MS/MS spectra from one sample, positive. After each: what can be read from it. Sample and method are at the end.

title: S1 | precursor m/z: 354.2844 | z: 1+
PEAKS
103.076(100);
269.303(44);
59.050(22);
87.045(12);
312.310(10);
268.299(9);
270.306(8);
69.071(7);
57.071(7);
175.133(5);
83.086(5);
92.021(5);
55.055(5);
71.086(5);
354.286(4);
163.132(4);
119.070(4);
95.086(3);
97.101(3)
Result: Main product ions: 103.076 C5H11O2+, 87.045 C4H7O2+, 59.050 C3H7O+. C17H40NO6+; most likely C17H36O6 as [M+NH4]+. No structure assigned. Estimated probability 0.89. Elutes at 423 s.
Chance of each structure for C17H36O6 [M+NH4]+: CCCCOCCOCCOCOCCOCCOCCCC: 40% | none of these: 60%

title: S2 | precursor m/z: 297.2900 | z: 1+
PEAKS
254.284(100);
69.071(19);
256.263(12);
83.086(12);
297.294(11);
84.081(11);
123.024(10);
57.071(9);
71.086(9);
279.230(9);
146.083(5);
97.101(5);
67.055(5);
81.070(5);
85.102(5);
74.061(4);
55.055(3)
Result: Mass differences fit HNCO to 254.284. Assigned ions: 254.284 C17H36N+, 84.081 C5H10N+, 83.086 C6H11+, 71.086 C5H11+, 69.071 C5H9+, 57.071 C4H9+. [M+H]+ of C18H36N2O; a weak lead is [(Z)-heptadec-8-enyl]urea, CCCCCCCCC=CCCCCCCCNC(N)=O or something close to it. Estimated probability 0.52. Elutes at 431 s.
Chance of each structure for C18H36N2O [M+H]+: [(Z)-heptadec-8-enyl]urea, CCCCCCCCC=CCCCCCCCNC(N)=O: 52% | none of these: 48%

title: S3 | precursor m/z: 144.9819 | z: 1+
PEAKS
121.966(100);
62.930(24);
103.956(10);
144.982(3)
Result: Likely inorganic or metal-containing ion. Estimated probability 0.80. Elutes at 449 s.

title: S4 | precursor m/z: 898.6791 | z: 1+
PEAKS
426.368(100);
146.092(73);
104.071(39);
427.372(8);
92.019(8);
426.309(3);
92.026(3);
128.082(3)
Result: Fragments with one fitting formula: 146.092 C5H12N3O2+, 104.071 C4H10NO2+. No formula scored well. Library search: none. Elutes at 453 s.

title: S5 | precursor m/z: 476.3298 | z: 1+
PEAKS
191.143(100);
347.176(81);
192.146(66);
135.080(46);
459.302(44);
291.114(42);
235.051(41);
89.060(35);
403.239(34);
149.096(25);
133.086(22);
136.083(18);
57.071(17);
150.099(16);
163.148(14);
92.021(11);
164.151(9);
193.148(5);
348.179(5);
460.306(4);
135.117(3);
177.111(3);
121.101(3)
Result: Tentative composition C28H47NO3P+. A better scan would help confirm this. Elutes at 473 s.

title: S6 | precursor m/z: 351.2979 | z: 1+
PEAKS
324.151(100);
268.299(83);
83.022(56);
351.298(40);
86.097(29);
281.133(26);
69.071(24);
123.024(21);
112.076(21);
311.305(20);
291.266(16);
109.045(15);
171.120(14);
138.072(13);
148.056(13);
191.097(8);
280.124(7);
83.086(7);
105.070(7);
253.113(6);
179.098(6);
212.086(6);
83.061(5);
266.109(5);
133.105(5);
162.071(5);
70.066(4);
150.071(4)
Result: Fragments with one fitting formula: 112.076 C6H10NO+, 105.070 C8H9+, 86.097 C5H12N+, 83.086 C6H11+, 83.061 C4H7N2+. No formula scored well. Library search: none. Elutes at 498 s.

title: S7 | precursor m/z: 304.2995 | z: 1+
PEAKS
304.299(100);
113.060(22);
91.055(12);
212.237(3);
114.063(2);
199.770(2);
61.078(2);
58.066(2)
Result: Ion formula C21H38N+; adduct and structure open. Elutes at 571 s.

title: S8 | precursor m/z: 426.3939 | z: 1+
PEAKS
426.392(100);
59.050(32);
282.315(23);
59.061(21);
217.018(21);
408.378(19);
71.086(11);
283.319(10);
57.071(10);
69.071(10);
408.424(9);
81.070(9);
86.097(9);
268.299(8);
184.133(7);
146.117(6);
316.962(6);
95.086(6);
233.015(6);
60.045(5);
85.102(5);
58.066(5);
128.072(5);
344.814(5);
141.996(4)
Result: Fragments with one fitting formula: 95.086 C7H11+, 86.097 C5H12N+, 85.102 C6H13+, 81.070 C6H9+, 71.086 C5H11+. No formula scored well. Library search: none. Elutes at 609 s.

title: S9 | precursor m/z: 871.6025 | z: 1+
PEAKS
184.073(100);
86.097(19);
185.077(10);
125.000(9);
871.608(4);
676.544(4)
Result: Tentative composition C51H85NO8P+. Elutes at 642 s.

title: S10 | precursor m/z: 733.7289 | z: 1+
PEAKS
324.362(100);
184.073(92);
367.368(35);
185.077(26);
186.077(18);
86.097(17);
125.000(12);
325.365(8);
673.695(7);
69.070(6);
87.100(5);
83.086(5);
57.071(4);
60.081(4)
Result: Fragments with one fitting formula: 86.097 C5H12N+, 69.070 C5H9+. No formula scored well. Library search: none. Elutes at 705 s.

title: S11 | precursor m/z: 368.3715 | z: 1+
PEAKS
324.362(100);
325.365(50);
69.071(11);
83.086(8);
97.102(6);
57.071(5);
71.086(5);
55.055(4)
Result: Tentative composition C23H47N2O+. What was isolated is the M+1 isotope of that ion. Elutes at 735 s.

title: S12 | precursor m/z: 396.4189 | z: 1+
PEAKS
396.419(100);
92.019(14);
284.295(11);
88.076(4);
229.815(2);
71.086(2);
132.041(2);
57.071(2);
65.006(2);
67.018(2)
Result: Main product ions: 284.295 C18H38NO+, 88.076 C4H10NO+, 71.086 C5H11+. C26H54NO+; most likely C26H53NO as [M+H]+. No structure assigned. Elutes at 773 s.

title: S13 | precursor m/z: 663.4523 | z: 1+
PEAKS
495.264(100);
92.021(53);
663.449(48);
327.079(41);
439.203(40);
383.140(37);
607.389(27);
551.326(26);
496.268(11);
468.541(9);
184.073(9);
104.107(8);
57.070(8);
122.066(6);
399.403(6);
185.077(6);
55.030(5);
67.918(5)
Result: Tentative composition C42H64O4P+. The call may need more than this one scan. Elutes at 783 s.

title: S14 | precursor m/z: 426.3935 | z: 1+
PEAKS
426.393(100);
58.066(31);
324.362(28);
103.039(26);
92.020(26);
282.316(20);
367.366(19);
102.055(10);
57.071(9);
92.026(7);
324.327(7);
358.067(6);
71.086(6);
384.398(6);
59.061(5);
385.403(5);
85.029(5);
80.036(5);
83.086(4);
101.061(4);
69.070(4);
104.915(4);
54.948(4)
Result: Main product ions: 103.039 C4H7O3+, 58.066 C3H8N+. Tentative composition C26H52NO3+. Estimated probability 0.74. Elutes at 791 s.

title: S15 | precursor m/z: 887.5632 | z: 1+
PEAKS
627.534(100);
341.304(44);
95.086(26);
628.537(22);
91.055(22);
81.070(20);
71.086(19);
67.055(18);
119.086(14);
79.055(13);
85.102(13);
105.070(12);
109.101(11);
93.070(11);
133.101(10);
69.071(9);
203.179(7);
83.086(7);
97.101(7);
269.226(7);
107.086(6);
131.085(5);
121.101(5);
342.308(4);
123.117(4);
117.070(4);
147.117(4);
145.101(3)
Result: Fragment formulas: 95.086 C7H11+, 91.055 C7H7+. Tentative composition C47H84O13P+. Estimated probability 0.80. Elutes at 817 s.

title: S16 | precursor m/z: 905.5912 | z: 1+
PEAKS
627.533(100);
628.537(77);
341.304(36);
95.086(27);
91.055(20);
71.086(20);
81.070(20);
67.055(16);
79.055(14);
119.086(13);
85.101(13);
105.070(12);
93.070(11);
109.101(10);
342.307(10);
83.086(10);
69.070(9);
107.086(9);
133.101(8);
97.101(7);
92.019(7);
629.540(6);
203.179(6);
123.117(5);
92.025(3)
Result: Fragments with one fitting formula: 119.086 C9H11+, 95.086 C7H11+, 91.055 C7H7+, 85.101 C6H13+, 81.070 C6H9+, 79.055 C6H7+, 71.086 C5H11+, 67.055 C5H7+. No formula scored well. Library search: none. Elutes at 823 s.

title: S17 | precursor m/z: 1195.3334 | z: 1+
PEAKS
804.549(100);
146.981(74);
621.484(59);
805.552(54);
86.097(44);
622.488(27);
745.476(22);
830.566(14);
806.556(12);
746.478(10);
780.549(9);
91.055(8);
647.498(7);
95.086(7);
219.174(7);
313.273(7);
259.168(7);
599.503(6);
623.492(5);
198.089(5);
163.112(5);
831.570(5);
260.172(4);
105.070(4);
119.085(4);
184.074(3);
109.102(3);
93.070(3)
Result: Fragments with one fitting formula: 95.086 C7H11+, 91.055 C7H7+, 86.097 C5H12N+. No formula scored well. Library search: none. Elutes at 830 s.

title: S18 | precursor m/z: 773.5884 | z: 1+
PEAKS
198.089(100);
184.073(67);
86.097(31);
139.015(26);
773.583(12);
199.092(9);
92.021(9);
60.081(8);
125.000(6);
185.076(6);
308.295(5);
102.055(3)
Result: Tentative composition C43H83NO8P+. What was isolated is the M+1 isotope of that ion. Estimated probability 0.73. Elutes at 856 s.

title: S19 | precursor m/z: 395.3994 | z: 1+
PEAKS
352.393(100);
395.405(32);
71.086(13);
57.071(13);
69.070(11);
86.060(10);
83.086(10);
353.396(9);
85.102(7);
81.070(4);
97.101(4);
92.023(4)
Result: Tentative composition C25H51N2O+. Elutes at 870 s.

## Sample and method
Sample origin: Homo sapiens
Acquired on: Q-Exactive MS
Study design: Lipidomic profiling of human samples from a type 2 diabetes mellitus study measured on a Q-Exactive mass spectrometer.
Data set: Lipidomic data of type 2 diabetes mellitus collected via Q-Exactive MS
